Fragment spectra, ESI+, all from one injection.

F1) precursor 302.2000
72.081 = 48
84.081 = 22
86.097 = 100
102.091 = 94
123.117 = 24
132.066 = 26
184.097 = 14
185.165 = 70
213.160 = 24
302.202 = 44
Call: By mass alone: 123.117 C9H15+, 86.097 C5H12N+, 84.081 C5H10N+, 72.081 C4H10N+. Eluted at 0.8 min.

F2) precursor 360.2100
72.081 = 55 "C4H10N+"
84.081 = 73 "C5H10N+"
86.097 = 100 "C5H12N+"
129.102 = 69 "C6H13N2O+"
130.086 = 17 "C6H12NO2+"
148.061 = 16 "C5H10NO4+"
185.165 = 74 "C10H21N2O+"
186.113 = 9 "C9H16NO3+"
213.160 = 27 "C11H21N2O2+"
343.188 = 12 "C16H27N2O6+ (NH3 lost)"
Call: Tentatively Leu-Val-Glu, CC(C)CC(N)C(=O)NC(C(=O)NC(CCC(=O)O)C(=O)O)C(C)C or a related isomer (C16H29N3O6, [M+H]+). Likely class: Polypeptides. Eluted at 0.8 min.
Chance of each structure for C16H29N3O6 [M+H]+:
- Val-Ile-Glu, CCC(C)C(NC(=O)C(N)C(C)C)C(=O)NC(CCC(=O)O)C(=O)O (6%)
- Leu-Val-Glu, CC(C)CC(N)C(=O)NC(C(=O)NC(CCC(=O)O)C(=O)O)C(C)C (4%)
- Ile-Val-Glu, CCC(C)C(N)C(=O)NC(C(=O)NC(CCC(=O)O)C(=O)O)C(C)C (4%)
- something else (86%)

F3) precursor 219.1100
60.045 = 11 "C2H6NO+"
84.045 = 25 "C4H6NO+"
94.065 = 23 "C6H8N+"
102.055 = 17 "C4H8NO2+"
127.039 = 27
130.050 = 66
148.060 = 37
158.097 = 54 "C11H12N+ (CH3NO2 lost)"
175.123 = 100 "C11H15N2+ (CO2 lost)"
219.113 = 41 "C12H15N2O2+ (precursor)"
Call: C12H15N2O2+; most likely C12H14N2O2 as [M+H]+. No structure assigned. Eluted at 0.8 min.

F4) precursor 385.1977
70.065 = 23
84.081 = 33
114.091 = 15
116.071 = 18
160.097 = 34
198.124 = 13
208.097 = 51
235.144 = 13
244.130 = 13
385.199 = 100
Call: By mass alone: 116.071 C5H10NO2+, 84.081 C5H10N+, 70.065 C4H8N+. Eluted at 0.8 min.

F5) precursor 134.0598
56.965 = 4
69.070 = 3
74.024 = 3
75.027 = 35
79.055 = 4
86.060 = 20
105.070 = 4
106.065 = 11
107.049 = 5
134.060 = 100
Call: Composition C8H8NO+; not identified further. Eluted at 0.8 min.

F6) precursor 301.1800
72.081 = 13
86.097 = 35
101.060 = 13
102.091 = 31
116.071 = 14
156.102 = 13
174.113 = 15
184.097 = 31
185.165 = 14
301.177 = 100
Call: By mass alone: 86.097 C5H12N+, 72.081 C4H10N+. Eluted at 0.8 min.

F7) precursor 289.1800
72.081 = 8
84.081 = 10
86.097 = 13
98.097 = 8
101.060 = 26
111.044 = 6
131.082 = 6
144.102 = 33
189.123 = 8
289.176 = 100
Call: By mass alone: 98.097 C6H12N+, 86.097 C5H12N+, 84.081 C5H10N+, 72.081 C4H10N+. Eluted at 0.8 min.

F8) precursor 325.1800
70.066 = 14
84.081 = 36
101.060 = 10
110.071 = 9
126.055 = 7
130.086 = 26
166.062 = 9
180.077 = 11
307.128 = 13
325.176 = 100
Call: By mass alone: 84.081 C5H10N+, 70.066 C4H8N+. Eluted at 0.8 min.

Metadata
Acquired on: Q Exactive
Run type: blank
Method: C18 positive ESI, Q Exactive
Title: Amerindians UrbanizationGradient
